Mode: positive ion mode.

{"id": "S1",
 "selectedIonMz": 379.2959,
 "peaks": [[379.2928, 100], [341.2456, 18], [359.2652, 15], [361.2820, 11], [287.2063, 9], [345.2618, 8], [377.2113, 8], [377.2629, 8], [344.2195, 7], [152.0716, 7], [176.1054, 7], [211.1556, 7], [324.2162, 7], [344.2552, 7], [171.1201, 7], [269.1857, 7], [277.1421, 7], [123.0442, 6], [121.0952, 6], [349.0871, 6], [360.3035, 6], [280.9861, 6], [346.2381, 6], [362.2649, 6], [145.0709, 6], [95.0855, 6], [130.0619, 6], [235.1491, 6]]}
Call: Ion formula probably C22H39N2O3+. A better scan would help confirm this. RT 4.9 min.

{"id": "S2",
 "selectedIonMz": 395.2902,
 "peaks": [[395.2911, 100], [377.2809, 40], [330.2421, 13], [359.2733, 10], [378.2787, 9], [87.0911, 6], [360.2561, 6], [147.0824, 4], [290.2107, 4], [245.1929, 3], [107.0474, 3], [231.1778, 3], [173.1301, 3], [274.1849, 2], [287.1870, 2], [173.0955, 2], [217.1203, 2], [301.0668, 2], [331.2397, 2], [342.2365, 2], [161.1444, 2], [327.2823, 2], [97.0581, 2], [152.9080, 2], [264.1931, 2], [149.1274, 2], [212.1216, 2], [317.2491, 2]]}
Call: Composition C22H39N2O4+; not identified further. RT 4.9 min.

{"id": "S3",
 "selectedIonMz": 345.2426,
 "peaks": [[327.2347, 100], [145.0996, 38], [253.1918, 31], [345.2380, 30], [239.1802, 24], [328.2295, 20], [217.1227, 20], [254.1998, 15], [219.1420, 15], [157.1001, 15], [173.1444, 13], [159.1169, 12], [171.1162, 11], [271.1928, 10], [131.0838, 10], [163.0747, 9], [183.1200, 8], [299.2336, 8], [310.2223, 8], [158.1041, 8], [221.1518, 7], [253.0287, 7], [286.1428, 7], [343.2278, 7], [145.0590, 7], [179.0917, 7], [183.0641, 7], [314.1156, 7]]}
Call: Composition C22H33O3+; not identified further. RT 4.9 min.

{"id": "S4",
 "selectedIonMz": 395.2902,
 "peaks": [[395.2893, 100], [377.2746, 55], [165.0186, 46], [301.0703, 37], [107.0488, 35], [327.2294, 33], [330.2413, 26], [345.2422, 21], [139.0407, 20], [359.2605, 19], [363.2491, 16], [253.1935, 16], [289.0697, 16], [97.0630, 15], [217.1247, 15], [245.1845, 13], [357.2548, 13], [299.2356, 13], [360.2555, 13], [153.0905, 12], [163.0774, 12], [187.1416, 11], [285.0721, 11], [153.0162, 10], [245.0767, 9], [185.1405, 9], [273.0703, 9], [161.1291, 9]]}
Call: Composition C22H39N2O4+; not identified further. A better scan would help confirm this. RT 4.9 min.

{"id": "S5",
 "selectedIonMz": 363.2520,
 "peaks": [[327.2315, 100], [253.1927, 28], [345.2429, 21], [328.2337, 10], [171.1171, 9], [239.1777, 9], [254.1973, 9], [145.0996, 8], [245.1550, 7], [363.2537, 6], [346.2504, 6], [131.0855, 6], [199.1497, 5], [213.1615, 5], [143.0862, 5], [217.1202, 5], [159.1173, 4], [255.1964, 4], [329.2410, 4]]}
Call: Composition C22H35O4+; not identified further. A better scan would help confirm this. RT 4.9 min.
Candidates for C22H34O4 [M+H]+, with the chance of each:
CC1C(=O)OC2CC3C4CCC5CC(O)C(O)CC5(C)C4CCC3(C)C21 (0.13)
CC1C(=O)OC2CC3C4CCC5CC(O)CCC5(C)C4CC(O)C3(C)C21 (0.05)
COCC(O)C1(O)CC=C2C3CC=C4CC(O)CCC4(C)C3CCC21C (0.05)
none of these (0.77)

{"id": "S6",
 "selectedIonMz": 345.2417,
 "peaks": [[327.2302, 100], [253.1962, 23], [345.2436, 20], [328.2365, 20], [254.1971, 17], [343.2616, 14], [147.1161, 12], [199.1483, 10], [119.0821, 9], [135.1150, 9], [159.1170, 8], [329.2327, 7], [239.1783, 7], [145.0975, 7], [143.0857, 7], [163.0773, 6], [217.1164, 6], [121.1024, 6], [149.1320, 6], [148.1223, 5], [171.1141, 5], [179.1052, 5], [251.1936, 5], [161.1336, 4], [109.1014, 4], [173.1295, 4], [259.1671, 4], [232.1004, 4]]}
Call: Composition C22H33O3+; not identified further. A better scan would help confirm this. RT 5.0 min.

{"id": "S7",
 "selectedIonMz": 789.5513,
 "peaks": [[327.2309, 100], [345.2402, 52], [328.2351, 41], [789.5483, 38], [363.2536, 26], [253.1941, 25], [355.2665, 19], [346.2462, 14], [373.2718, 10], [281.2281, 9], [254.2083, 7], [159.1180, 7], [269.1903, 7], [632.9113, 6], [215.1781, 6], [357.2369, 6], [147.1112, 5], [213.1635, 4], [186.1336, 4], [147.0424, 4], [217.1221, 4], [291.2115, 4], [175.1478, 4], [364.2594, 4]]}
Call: Ion formula probably C46H77O10+. A better scan would help confirm this. RT 5.0 min.
Candidates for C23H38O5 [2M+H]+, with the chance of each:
Norcholic acid, CC(CC(=O)O)C1CCC2C3C(O)CC4CC(O)CCC4(C)C3CC(O)C12C (0.24)
Noravicholic acid, CC(CC(=O)O)C1C(O)CC2C3C(O)CC4CC(O)CCC4(C)C3CCC21C (0.06)
none of these (0.70)

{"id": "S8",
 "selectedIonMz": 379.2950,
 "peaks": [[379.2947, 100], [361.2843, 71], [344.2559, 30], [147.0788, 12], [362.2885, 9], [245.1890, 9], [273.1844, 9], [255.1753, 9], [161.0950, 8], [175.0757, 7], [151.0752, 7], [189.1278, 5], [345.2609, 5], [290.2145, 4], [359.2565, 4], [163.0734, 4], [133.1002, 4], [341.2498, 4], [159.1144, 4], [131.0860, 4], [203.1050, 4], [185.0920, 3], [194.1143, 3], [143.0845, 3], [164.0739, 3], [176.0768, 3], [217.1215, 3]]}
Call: Likely formula C22H38N2O3 ([M+H]+, ion C22H39N2O3+). RT 5.0 min.

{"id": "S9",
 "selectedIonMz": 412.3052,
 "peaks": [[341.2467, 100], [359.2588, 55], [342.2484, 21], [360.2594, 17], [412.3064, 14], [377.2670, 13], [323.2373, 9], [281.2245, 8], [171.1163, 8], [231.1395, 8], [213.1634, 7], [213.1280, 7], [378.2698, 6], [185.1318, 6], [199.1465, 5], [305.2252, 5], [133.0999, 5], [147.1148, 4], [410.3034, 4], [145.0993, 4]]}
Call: [M+NH4]+ of C23H38O5; best candidate, uncertain: Norcholic acid, CC(CC(=O)O)C1CCC2C3C(O)CC4CC(O)CCC4(C)C3CC(O)C12C. Likely class: Steroids and steroid derivatives. RT 5.1 min.
Candidates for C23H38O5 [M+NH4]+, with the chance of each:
Norcholic acid, CC(CC(=O)O)C1CCC2C3C(O)CC4CC(O)CCC4(C)C3CC(O)C12C (0.59)
Noravicholic acid, CC(CC(=O)O)C1C(O)CC2C3C(O)CC4CC(O)CCC4(C)C3CCC21C (0.08)
CC(CCC(=O)O)C1CCC2C1C(O)CC1C2C(O)CC2CC(O)CCC21C (0.05)
CC12CCC(O)CC1CC(O)C1C2CC(O)C2(C)C(CCCC(=O)O)CCC12 (0.03)
CC(CCC(=O)O)C1CCC2C3C(O)CC4CC(O)CCC4C3CC(O)C12C (0.03)
none of these (0.22)

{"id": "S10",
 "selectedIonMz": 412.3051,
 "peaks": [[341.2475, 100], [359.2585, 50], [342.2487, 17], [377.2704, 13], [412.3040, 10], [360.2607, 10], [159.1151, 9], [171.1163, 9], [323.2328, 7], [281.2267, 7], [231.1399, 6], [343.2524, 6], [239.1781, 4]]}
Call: [M+NH4]+ of C23H38O5; best candidate, uncertain: Norcholic acid, CC(CC(=O)O)C1CCC2C3C(O)CC4CC(O)CCC4(C)C3CC(O)C12C. Likely class: Steroids and steroid derivatives. A better scan would help confirm this. RT 5.1 min.
Candidates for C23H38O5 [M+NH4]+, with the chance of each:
Norcholic acid, CC(CC(=O)O)C1CCC2C3C(O)CC4CC(O)CCC4(C)C3CC(O)C12C (0.56)
CC(CCC(=O)O)C1CCC2C1C(O)CC1C2C(O)CC2CC(O)CCC21C (0.05)
Noravicholic acid, CC(CC(=O)O)C1C(O)CC2C3C(O)CC4CC(O)CCC4(C)C3CCC21C (0.04)
none of these (0.35)

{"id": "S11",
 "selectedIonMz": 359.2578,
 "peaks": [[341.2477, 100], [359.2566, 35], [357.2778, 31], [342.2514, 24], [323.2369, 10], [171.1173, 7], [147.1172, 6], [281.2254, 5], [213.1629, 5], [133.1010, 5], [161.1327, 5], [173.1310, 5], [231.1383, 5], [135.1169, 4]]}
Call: Likely formula C23H38O5 ([M+H-2H2O]+, ion C23H35O3+). RT 5.1 min.
Candidates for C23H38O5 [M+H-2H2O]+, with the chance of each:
Noravicholic acid, CC(CC(=O)O)C1C(O)CC2C3C(O)CC4CC(O)CCC4(C)C3CCC21C (0.11)
Norcholic acid, CC(CC(=O)O)C1CCC2C3C(O)CC4CC(O)CCC4(C)C3CC(O)C12C (0.03)
none of these (0.86)

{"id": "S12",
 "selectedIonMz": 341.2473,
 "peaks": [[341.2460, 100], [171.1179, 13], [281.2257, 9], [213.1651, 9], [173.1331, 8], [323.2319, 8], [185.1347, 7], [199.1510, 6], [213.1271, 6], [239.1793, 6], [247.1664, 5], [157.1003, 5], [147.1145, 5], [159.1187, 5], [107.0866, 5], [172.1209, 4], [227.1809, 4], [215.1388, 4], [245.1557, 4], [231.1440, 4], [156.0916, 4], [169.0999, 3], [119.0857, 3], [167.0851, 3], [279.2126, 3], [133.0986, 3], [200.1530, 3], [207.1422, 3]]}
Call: Composition C23H33O2+; not identified further. RT 5.1 min.

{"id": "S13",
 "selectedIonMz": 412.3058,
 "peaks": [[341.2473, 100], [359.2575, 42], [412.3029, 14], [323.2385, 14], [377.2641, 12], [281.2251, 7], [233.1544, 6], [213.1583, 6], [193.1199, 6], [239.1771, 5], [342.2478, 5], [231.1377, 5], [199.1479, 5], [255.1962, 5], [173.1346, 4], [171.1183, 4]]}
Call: [M+NH4]+ of C23H38O5; best candidate, uncertain: Norcholic acid, CC(CC(=O)O)C1CCC2C3C(O)CC4CC(O)CCC4(C)C3CC(O)C12C. Likely class: Steroids and steroid derivatives. A better scan would help confirm this. RT 5.1 min.
Candidates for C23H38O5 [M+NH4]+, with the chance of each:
Norcholic acid, CC(CC(=O)O)C1CCC2C3C(O)CC4CC(O)CCC4(C)C3CC(O)C12C (0.56)
CC(CCC(=O)O)C1CCC2C1C(O)CC1C2C(O)CC2CC(O)CCC21C (0.05)
Noravicholic acid, CC(CC(=O)O)C1C(O)CC2C3C(O)CC4CC(O)CCC4(C)C3CCC21C (0.04)
none of these (0.35)

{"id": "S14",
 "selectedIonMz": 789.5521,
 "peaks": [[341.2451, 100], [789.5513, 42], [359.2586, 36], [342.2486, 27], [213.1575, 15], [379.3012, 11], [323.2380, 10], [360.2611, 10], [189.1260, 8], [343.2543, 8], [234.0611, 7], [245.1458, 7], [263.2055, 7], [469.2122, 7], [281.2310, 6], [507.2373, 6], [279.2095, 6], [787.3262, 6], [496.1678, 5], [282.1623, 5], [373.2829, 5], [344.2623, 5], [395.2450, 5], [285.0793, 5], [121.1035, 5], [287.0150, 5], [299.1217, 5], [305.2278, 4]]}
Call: Ion formula probably C46H77O10+. RT 5.1 min.

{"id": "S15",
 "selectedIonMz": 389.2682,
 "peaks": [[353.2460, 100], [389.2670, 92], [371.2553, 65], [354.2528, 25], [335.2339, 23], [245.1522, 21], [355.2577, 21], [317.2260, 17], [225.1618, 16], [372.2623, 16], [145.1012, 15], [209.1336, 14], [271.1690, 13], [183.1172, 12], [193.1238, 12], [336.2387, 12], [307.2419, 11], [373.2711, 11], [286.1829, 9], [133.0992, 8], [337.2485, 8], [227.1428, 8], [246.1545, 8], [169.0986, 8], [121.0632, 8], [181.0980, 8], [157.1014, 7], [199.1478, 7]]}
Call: Composition C24H37O4+; not identified further. A better scan would help confirm this. RT 5.1 min.

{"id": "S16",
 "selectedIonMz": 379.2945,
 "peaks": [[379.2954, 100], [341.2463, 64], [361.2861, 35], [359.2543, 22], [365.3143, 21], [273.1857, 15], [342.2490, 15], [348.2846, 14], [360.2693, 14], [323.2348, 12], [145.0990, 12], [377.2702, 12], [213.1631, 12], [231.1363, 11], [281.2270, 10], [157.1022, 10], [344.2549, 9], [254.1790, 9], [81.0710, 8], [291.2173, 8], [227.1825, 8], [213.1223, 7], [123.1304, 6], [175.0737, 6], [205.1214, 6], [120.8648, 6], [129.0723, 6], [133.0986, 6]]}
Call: Ion formula probably C22H39N2O3+. A better scan would help confirm this. Much of the strong signal is not assigned to this ion. RT 5.1 min.

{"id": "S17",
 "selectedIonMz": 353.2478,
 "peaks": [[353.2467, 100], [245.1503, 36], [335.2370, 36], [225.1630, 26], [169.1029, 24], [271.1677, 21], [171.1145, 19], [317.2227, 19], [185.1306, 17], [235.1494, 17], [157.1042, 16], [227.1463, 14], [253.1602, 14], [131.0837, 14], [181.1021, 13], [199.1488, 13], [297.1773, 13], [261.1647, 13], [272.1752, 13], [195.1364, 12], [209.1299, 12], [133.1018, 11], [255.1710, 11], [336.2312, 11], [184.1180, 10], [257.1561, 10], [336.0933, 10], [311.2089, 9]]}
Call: Composition C24H33O2+; not identified further. A better scan would help confirm this. RT 5.1 min.

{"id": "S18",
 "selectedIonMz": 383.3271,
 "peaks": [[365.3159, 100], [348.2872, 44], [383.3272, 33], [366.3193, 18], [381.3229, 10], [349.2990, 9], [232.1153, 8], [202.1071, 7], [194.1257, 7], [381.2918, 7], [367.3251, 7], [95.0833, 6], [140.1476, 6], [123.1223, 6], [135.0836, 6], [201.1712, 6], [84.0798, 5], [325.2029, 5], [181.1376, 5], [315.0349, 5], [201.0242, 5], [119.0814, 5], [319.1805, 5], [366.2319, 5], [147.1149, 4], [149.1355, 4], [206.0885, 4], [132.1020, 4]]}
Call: Likely formula C22H42N2O3 ([M+H]+, ion C22H43N2O3+). A better scan would help confirm this. RT 5.1 min.

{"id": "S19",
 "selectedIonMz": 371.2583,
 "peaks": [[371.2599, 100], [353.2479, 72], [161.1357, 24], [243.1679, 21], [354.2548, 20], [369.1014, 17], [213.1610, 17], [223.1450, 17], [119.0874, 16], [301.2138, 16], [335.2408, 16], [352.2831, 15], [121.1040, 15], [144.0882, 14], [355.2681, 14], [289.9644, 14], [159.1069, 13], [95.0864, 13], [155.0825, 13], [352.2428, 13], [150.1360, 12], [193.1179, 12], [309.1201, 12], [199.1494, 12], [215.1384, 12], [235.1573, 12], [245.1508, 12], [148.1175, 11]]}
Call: Mass differences fit H2O to 353.2479. RT 5.1 min.

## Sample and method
Sample origin: Mus musculus
MS platform: maXis
Study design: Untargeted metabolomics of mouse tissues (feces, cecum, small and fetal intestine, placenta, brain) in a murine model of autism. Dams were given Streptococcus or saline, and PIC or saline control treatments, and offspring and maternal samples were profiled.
Data set: CalTech murine model autism study
